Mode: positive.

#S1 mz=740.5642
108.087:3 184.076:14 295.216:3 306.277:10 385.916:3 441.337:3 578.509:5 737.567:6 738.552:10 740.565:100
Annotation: Best ion formula, uncertain: C42H79NO7P+. A better scan would help confirm this. Retention 12.1 min.

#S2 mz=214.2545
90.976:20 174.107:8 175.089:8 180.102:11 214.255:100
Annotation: Best ion formula, uncertain: C14H32N+. Retention 14.1 min.

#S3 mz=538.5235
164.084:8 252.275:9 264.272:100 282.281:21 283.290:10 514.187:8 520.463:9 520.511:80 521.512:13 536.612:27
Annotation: Best ion formula, uncertain: C34H68NO3+. Retention 13.8 min.

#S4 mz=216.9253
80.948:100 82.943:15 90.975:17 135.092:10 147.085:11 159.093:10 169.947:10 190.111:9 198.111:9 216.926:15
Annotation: Reads as salt cluster ion (C2O2ClF3Na3+). A better scan would help confirm this. Retention 14.5 min.

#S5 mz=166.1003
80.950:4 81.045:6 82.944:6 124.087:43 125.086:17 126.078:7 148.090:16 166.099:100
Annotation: Losses from the precursor: H2O to 148.090. Formula: undetermined. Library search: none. Retention 14.3 min.

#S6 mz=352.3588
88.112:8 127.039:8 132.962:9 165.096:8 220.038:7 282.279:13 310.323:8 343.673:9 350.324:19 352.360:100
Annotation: Best ion formula, uncertain: C23H46NO+. A better scan would help confirm this. Retention 11.4 min.

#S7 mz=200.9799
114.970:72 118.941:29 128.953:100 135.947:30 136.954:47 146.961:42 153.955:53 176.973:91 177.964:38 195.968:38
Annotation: Likely inorganic or metal-containing ion. A better scan would help confirm this. Retention 15.0 min.

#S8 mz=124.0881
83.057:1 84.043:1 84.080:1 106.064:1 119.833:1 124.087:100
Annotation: Best ion formula, uncertain: C6H10N3+. A better scan would help confirm this. Retention 13.5 min.

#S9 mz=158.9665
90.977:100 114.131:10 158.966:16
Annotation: Reads as salt cluster ion (C2H2O4Na3+). A better scan would help confirm this. Retention 13.9 min.

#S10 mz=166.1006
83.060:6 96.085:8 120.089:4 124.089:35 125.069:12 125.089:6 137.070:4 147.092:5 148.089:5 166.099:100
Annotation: Losses from the precursor: H2O to 148.089, C2H2O to 124.089. Formula: undetermined. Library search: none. Retention 13.8 min.

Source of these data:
Sample origin: Mus musculus
Acquired on: maXis
Strain: C57Bl/6
Genotype: Cd8a knockout
Antibiotics: none
Material: feces
Health: obese, CD8KO
Extract: ethanol-water (9:1)
Method: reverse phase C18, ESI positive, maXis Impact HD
Treatment: normal chow diet
Time: 6 months
Dataset: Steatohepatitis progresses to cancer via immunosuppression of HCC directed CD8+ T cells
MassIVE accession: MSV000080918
